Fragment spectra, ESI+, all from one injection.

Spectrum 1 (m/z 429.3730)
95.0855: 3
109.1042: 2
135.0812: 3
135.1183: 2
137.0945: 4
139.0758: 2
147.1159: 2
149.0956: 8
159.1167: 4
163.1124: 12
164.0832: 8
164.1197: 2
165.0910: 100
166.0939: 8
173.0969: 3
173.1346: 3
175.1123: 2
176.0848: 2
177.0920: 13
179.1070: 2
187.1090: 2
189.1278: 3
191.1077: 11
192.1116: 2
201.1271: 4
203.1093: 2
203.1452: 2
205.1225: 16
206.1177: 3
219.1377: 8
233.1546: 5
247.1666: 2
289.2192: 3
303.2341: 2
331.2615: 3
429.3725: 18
Likely formula C29H48O2 ([M+H]+, ion C29H49O2+). Estimated probability 0.73. It comes off at 13.2 min.
Assigned peaks: 429.3725 = C29H49O2+ precursor; 233.1546 = C15H21O2+; 219.1377 = C14H19O2+; 205.1225 = C13H17O2+; 201.1271 = C14H17O+; 191.1077 = C12H15O2+; 177.0920 = C11H13O2+; 165.0910 = C10H13O2+; 163.1124 = C11H15O+; 149.0956 = C10H13O+
Structure candidates for C29H48O2 [M+H]+, most likely first: C=C(C)CCCC(C)CCCC(C)CCCC1(C)CCc2c(C)c(O)c(C)c(C)c2O1, p=30%; C=C(C)C(CCC(C)CCCC(C)C)CCC1(C)CCc2c(C)c(O)c(C)c(C)c2O1, p=3%; not listed, p=67%

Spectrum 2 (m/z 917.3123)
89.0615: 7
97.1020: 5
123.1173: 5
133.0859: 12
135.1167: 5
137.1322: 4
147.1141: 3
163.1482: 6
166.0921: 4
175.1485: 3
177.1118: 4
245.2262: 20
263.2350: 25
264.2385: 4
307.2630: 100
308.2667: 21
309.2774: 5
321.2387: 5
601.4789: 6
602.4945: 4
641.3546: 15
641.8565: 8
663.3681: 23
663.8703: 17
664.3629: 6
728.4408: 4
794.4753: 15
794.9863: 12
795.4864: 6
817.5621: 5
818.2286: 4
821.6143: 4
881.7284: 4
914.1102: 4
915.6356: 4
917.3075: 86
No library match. Formula: undetermined. Small ions: 163.1482 C12H19+, 133.0859 C6H13O3+, 123.1173 C9H15+. It comes off at 13.1 min.

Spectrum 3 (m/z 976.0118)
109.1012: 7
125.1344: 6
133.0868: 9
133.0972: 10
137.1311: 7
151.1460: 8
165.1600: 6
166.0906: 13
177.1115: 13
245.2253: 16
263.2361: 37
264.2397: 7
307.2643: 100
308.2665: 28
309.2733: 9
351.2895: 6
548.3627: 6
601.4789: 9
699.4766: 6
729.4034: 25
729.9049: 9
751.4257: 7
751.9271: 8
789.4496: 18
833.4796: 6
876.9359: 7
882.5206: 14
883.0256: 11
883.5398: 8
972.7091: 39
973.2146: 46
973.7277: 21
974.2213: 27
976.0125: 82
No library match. Formula: undetermined. Small ions: 133.0972 C5H13N2O2+, 109.1012 C8H13+. It comes off at 13.0 min.

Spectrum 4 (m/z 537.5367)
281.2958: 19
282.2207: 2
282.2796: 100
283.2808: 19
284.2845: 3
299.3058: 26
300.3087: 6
[M+H]+ of C34H68N2O2; a weak lead is N-[2-(hexadecanoylamino)ethyl]hexadecanamide, CCCCCCCCCCCCCCCC(=O)NCCNC(=O)CCCCCCCCCCCCCCC or something close to it. Estimated probability 0.68. It comes off at 11.9 min.
Assigned peaks: 299.3058 = C18H39N2O+; 282.2796 = C18H36NO+; 281.2958 = C18H37N2+
Structure candidates for C34H68N2O2 [M+H]+, most likely first: N-[2-(hexadecanoylamino)ethyl]hexadecanamide, CCCCCCCCCCCCCCCC(=O)NCCNC(=O)CCCCCCCCCCCCCCC, p=68%; not listed, p=32%

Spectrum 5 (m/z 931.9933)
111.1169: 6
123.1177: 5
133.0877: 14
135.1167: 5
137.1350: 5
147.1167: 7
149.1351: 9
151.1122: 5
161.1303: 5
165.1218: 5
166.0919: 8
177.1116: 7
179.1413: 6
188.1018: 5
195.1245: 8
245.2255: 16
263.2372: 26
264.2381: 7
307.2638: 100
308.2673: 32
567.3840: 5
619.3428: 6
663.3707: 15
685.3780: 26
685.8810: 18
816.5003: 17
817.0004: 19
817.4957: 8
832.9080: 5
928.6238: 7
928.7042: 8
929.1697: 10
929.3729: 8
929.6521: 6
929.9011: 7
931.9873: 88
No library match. Formula: undetermined. Small ions: 147.1167 C11H15+, 111.1169 C8H15+. It comes off at 11.9 min.

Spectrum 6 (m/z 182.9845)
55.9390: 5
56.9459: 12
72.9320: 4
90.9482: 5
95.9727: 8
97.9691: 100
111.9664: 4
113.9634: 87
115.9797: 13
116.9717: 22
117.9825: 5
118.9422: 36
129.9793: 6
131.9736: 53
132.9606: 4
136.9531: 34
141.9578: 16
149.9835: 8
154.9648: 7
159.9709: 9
Reads as inorganic or metal-containing ion. Estimated probability 0.80. It comes off at 13.4 min.

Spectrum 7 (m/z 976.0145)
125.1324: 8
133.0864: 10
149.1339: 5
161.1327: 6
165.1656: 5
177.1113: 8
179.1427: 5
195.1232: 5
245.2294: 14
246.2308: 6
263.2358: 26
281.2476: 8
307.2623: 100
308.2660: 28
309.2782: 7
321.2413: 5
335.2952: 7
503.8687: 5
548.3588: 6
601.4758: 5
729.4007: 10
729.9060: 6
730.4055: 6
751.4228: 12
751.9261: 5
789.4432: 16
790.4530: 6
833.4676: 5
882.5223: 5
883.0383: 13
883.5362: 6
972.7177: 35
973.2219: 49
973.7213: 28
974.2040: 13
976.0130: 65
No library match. Formula: undetermined. Small ions: 161.1327 C12H17+, 133.0864 C6H13O3+, 125.1324 C9H17+. It comes off at 12.3 min.

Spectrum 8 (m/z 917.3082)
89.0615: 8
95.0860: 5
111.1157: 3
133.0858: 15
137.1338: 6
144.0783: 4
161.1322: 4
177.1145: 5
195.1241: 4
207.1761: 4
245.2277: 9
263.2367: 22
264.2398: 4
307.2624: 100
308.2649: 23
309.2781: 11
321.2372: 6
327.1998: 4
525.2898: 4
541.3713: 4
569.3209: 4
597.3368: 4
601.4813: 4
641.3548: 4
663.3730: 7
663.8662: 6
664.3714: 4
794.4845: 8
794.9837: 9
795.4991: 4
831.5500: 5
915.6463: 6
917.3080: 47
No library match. Formula: undetermined. Small ions: 133.0858 C6H13O3+, 95.0860 C7H11+. It comes off at 11.6 min.

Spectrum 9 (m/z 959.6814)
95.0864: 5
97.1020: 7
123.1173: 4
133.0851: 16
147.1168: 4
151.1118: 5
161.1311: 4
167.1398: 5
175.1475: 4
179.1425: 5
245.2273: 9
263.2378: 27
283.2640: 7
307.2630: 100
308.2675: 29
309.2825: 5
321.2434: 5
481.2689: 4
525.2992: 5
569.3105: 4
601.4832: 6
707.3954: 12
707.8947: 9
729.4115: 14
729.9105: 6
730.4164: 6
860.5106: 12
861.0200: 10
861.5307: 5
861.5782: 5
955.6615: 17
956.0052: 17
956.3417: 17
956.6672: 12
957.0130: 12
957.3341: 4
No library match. Formula: undetermined. Small ions: 151.1118 C10H15O+, 95.0864 C7H11+. It comes off at 11.7 min.

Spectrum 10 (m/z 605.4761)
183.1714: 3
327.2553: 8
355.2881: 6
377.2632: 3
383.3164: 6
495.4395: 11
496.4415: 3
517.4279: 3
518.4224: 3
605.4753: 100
Ion formula C35H66NaO6+; adduct and structure open. A better scan would help confirm this. It comes off at 12.5 min.

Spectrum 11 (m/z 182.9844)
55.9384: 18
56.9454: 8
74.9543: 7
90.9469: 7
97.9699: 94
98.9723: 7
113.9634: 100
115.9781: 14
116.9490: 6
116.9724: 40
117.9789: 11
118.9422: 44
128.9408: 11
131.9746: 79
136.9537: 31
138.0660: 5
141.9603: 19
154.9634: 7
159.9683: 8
Reads as inorganic or metal-containing ion. Estimated probability 0.80. It comes off at 13.5 min.

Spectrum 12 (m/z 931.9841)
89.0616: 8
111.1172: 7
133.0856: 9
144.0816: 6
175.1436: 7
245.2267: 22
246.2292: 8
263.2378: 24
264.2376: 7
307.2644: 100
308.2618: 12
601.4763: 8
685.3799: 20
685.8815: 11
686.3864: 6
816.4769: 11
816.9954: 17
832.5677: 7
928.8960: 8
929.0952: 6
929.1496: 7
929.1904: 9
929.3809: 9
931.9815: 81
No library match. Formula: undetermined. Small ions: 144.0816 C10H10N+, 111.1172 C8H15+. It comes off at 12.8 min.

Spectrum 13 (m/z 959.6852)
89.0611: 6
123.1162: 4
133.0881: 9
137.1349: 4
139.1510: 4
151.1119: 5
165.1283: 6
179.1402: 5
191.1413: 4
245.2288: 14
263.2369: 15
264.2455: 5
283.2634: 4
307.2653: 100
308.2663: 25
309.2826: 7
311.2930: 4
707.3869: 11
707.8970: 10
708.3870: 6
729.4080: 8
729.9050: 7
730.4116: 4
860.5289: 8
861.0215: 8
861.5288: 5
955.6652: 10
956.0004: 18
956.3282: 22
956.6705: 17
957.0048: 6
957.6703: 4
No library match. Formula: undetermined. Small ions: 165.1283 C11H17O+, 151.1119 C10H15O+. It comes off at 11.8 min.

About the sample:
Source given for the study: food metagenome
MS platform: maXis
Method: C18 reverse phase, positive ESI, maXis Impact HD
Extract: ethanol-water
Material: beverage
Title: GFOP - Food - Plate1-26;28
